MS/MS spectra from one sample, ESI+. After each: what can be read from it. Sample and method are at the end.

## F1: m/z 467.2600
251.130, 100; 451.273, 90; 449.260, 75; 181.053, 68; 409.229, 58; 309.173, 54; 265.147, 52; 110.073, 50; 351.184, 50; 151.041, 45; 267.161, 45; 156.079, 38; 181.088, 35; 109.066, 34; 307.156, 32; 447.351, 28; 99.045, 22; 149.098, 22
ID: Tentative composition C23H40NaO8+. The call may need more than this one scan. Elutes at 167 s.

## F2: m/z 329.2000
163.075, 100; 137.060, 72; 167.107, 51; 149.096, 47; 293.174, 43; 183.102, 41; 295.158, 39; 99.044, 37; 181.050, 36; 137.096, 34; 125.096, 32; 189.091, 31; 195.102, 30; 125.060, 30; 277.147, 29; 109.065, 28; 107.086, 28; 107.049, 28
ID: Low-mass fragments fit 107.086 C8H11+. Elutes at 168 s.

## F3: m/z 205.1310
205.131, 100 [precursor]; 178.120, 62 [C9H17NNaO+]; 179.070, 12; 147.044, 10; 119.049, 10; 179.126, 8; 164.047, 7; 151.075, 7; 163.076, 6; 149.096, 6 [C10H13O+]; 163.940, 5; 91.054, 5 [C7H7+]; 121.065, 5 [C8H9O+]; 141.978, 5; 189.091, 4; 109.030, 4; 119.087, 4 [C9H11+]; 161.098, 4
ID: Tentative composition C10H18N2NaO+. This scan alone may not settle the call. Elutes at 168 s.

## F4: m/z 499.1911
181.049, 100 [C9H9O4+]; 151.041, 44; 137.061, 42; 95.050, 33 [C6H7O+]; 99.045, 32 [C5H7O2+]; 185.082, 19; 167.071, 19 [C9H11O3+]; 125.060, 17 [C7H9O2+]; 109.065, 16 [C7H9O+]; 123.044, 16 [C7H7O2+]; 209.083, 15 [C11H13O4+]; 165.092, 14 [C10H13O2+]; 127.077, 14 [C7H11O2+]; 143.109, 14; 81.070, 14 [C6H9+]; 169.052, 14; 155.071, 14 [C8H11O3+]; 151.077, 14
ID: Tentative composition C25H32NaO9+. Another ion of the same compound would help confirm this. Elutes at 169 s.

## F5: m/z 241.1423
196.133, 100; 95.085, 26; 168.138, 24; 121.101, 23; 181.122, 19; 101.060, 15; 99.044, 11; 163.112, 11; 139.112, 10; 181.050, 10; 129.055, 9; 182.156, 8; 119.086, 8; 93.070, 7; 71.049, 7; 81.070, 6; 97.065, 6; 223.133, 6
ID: Tentative composition C13H21O4+. Some main peaks are unassigned, so the spectrum may be mixed. Elutes at 169 s.

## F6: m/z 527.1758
181.049, 100 [C9H9O4+]; 185.081, 15 [C9H13O4+]; 182.053, 11; 153.054, 7 [C8H9O3+]; 199.060, 6 [C9H11O5+]; 155.070, 5 [C8H11O3+]; 325.091, 4 [C15H17O8+]
ID: [M+H]+ of C24H30O13; a weak lead is COc1cc(C(=O)OCC2OC(Oc3cc(OC)c(OC)c(OC)c3)C(O)C(O)C2O)cc(OC)c1O or something close to it. Elutes at 169 s.
Chance of each structure for C24H30O13 [M+H]+: 12% COc1cc(C(=O)OCC2OC(Oc3cc(OC)c(OC)c(OC)c3)C(O)C(O)C2O)cc(OC)c1O | 4% COc1cc(OC)c(OC2OC(COC(=O)c3cc(OC)c(O)c(OC)c3)C(O)C(O)C2O)c(OC)c1 (in silico) | 84% something else

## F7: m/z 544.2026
181.049, 100 [C9H9O4+]; 185.081, 20 [C9H13O4+]; 182.053, 10; 199.060, 9 [C9H11O5+]; 325.091, 6 [C15H17O8+]; 153.054, 5 [C8H9O3+]
ID: [M+NH4]+ of C24H30O13; a weak lead is COc1cc(C(=O)OCC2OC(Oc3cc(OC)c(OC)c(OC)c3)C(O)C(O)C2O)cc(OC)c1O or something close to it. Elutes at 169 s.
Chance of each structure for C24H30O13 [M+NH4]+: 38% COc1cc(C(=O)OCC2OC(Oc3cc(OC)c(OC)c(OC)c3)C(O)C(O)C2O)cc(OC)c1O | 62% something else

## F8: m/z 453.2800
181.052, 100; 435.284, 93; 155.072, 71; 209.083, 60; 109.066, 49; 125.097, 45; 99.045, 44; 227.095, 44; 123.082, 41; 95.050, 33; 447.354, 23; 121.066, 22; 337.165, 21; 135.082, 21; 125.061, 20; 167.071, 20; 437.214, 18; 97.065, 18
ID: Low-mass fragments fit 125.061 C7H9O2+, 109.066 C7H9O+, 99.045 C5H7O2+. Elutes at 169 s.

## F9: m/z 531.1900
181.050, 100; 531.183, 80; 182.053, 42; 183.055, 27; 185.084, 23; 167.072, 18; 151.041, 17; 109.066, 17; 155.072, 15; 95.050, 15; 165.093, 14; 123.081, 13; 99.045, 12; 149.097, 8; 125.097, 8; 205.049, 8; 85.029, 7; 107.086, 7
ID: Low-mass fragments fit 109.066 C7H9O+, 107.086 C8H11+, 85.029 C4H5O2+. Elutes at 170 s.

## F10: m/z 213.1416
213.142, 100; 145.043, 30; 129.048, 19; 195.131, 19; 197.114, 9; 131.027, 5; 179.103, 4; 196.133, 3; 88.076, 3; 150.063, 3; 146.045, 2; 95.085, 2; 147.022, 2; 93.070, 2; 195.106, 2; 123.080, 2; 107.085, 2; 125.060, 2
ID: Precursor loses H2O to 195.131. Low-mass fragments fit 107.085 C8H11+, 95.085 C7H11+, 93.070 C7H9+. Elutes at 171 s.

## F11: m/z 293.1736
151.039, 100 [C8H7O3+]; 293.177, 56 [precursor]; 127.112, 39 [C8H15O+]; 99.044, 38 [C5H7O2+]; 125.060, 33 [C7H9O2+]; 181.049, 31 [C9H9O4+]; 149.096, 27 [C10H13O+]; 93.070, 27 [C7H9+]; 125.096, 26; 95.085, 26 [C7H11+]; 123.081, 26; 229.074, 26; 71.049, 25 [C4H7O+]; 147.117, 24 [C11H15+]; 109.065, 23 [C7H9O+]; 107.085, 22 [C8H11+]; 109.102, 21 [C8H13+]; 153.091, 20 [C9H13O2+]
ID: Likely formula C17H24O4 ([M+H]+, ion C17H25O4+). Elutes at 171 s.

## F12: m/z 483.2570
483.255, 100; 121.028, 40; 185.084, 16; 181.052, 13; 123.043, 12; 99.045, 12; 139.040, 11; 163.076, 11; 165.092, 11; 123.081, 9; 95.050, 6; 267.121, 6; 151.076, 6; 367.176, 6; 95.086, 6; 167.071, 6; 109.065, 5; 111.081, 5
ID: Low-mass fragments fit 95.086 C7H11+. Elutes at 171 s.

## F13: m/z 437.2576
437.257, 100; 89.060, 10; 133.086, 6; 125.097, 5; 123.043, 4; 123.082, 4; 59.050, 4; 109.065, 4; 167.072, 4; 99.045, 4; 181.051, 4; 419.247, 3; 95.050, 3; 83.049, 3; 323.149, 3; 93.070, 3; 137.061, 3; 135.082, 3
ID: Precursor loses H2O to 419.247. Low-mass fragments fit 93.070 C7H9+, 89.060 C4H9O2+, 59.050 C3H7O+. Formula candidates: C18H37N4O8+ 0.13. Elutes at 172 s.

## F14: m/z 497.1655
151.039, 100 [C8H7O3+]; 185.081, 16 [C9H13O4+]; 169.049, 15 [C8H9O4+]; 152.042, 10; 295.080, 7 [C14H15O7+]; 153.055, 6 [C8H9O3+]; 125.060, 5 [C7H9O2+]
ID: [M+H]+ of C23H28O12; a weak lead is COc1cc(C(=O)OCC2OC(Oc3cc(OC)c(OC)c(OC)c3)C(O)C(O)C2O)ccc1O or something close to it. Elutes at 172 s.
Chance of each structure for C23H28O12 [M+H]+: 42% COc1cc(C(=O)OCC2OC(Oc3cc(OC)c(OC)c(OC)c3)C(O)C(O)C2O)ccc1O | 58% something else

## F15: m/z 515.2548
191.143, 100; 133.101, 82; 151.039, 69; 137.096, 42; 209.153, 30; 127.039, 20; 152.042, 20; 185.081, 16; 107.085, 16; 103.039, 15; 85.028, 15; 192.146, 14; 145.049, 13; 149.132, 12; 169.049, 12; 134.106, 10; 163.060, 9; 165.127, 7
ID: Low-mass fragments fit 149.132 C11H17+, 133.101 C10H13+, 107.085 C8H11+, 103.039 C4H7O3+, 85.028 C4H5O2+. Elutes at 173 s.

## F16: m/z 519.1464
519.147, 100 [precursor]; 181.049, 34 [C9H9O4+]; 137.061, 9 [C8H9O2+]; 151.041, 9; 99.045, 7 [C5H7O2+]; 107.086, 5 [C8H11+]; 153.092, 5 [C9H13O2+]; 95.050, 5 [C6H7O+]; 139.077, 5 [C8H11O2+]; 145.088, 4; 163.077, 4 [C10H11O2+]; 183.104, 4; 147.082, 4 [C10H11O+]; 165.092, 4 [C10H13O2+]; 89.060, 4 [C4H9O2+]; 109.066, 4 [C7H9O+]; 69.034, 3 [C4H5O+]; 127.040, 3 [C6H7O3+]
ID: [M+Na]+ of C23H28O12; a weak lead is COc1cc(C(=O)OCC2OC(OCCc3ccc(O)c(O)c3)C(O)C(O)C2O)cc(OC)c1O or something close to it. This scan alone may not settle the call. Elutes at 173 s.

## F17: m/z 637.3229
344.172, 100 [C16H26NO7+]; 343.165, 34 [C19H23N2O4+]; 345.176, 25; 637.323, 16 [precursor]; 183.068, 9; 181.052, 7; 469.264, 7; 271.146, 6
ID: Tentative composition C34H45N4O8+. Another ion of the same compound would help confirm this. Elutes at 173 s.

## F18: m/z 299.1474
299.146, 100 [precursor]; 265.143, 88; 283.153, 59; 223.133, 56 [C13H19O3+]; 107.049, 51 [C7H7O+]; 99.044, 44 [C5H7O2+]; 247.132, 37; 205.122, 30 [C13H17O2+]; 133.101, 30 [C10H13+]; 161.096, 24 [C11H13O+]; 101.060, 20 [C5H9O2+]; 137.096, 18 [C9H13O+]; 179.107, 17 [C11H15O2+]; 139.075, 16 [C8H11O2+]; 183.101, 16 [C10H15O3+]; 93.071, 15 [C7H9+]; 95.085, 15 [C7H11+]; 71.049, 15 [C4H7O+]
ID: Tentative composition C13H24NaO6+. The call may need more than this one scan. Elutes at 173 s.

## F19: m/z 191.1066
161.060, 100 [C10H9O2+]; 109.065, 98 [C7H9O+]; 167.979, 94; 191.107, 92 [precursor]; 105.963, 89; 145.101, 86 [C11H13+]; 105.070, 69 [C8H9+]; 133.065, 63 [C9H9O+]; 139.982, 59; 107.960, 51; 133.101, 36 [C10H13+]; 116.966, 36; 147.117, 26 [C11H15+]; 131.049, 25 [C9H7O+]; 167.964, 22; 119.086, 21 [C9H11+]; 149.955, 19; 163.114, 18
ID: Tentative composition C12H15O2+. Elutes at 174 s.

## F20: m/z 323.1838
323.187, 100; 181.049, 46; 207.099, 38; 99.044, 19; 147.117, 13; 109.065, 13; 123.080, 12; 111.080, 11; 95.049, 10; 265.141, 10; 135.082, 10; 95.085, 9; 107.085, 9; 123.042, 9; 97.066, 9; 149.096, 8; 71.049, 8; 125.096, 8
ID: Low-mass fragments fit 147.117 C11H15+, 107.085 C8H11+, 95.085 C7H11+. Elutes at 174 s.

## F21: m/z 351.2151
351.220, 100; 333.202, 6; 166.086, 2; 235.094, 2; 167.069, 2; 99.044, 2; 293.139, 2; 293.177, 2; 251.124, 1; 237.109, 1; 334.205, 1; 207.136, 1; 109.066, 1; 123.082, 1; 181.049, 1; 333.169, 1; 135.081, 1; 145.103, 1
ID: Tentative composition C20H31O5+. This scan alone may not settle the call. Elutes at 174 s.

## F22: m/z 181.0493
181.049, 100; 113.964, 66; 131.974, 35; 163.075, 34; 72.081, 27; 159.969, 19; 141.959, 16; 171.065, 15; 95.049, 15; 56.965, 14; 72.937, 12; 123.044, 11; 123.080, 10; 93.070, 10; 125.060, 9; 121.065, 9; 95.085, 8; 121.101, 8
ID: Composition C9H9O4+; not identified further. Some main peaks are unassigned, so the spectrum may be mixed. Elutes at 175 s.

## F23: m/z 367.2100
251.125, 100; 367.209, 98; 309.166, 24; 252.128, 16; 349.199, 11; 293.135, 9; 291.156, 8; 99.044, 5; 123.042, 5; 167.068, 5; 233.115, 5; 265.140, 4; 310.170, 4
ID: Probably not a sample metabolite as such: magnesium adduct ion, MgC16H36O5Cl+. Elutes at 175 s.

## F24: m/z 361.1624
167.070, 100 [C9H11O3+]; 59.049, 71 [C3H7O+]; 181.086, 67 [C10H13O3+]; 125.096, 61; 361.162, 55 [precursor]; 181.050, 49 [C9H9O4+]; 189.091, 46 [C12H13O2+]; 107.085, 46 [C8H11+]; 99.044, 44 [C5H7O2+]; 109.065, 32 [C7H9O+]; 95.049, 32 [C6H7O+]; 143.107, 29 [C8H15O2+]; 93.070, 28 [C7H9+]; 309.205, 28; 71.049, 26 [C4H7O+]; 83.049, 20 [C5H7O+]; 85.065, 20 [C5H9O+]; 123.080, 20
ID: Tentative composition C18H26NaO6+. Another ion of the same compound would help confirm this. Elutes at 175 s.

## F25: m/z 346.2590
59.049, 100 [C3H7O+]; 107.085, 48 [C8H11+]; 125.096, 45; 143.107, 40 [C8H15O2+]; 99.044, 38 [C5H7O2+]; 127.075, 32 [C7H11O2+]; 153.091, 31 [C9H13O2+]; 60.045, 28; 71.049, 28 [C4H7O+]; 293.178, 27; 275.204, 25; 293.215, 23; 311.189, 22; 130.123, 20; 193.159, 20; 95.085, 20 [C7H11+]; 93.070, 19 [C7H9+]; 123.080, 18
ID: Tentative composition C18H36NO5+. Elutes at 175 s.

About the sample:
Source: Homo sapiens
Acquired on: Q Exactive
Preparation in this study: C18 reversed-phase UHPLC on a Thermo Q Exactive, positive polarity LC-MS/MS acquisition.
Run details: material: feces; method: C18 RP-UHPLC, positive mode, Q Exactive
Data set: ONR HumanStudy
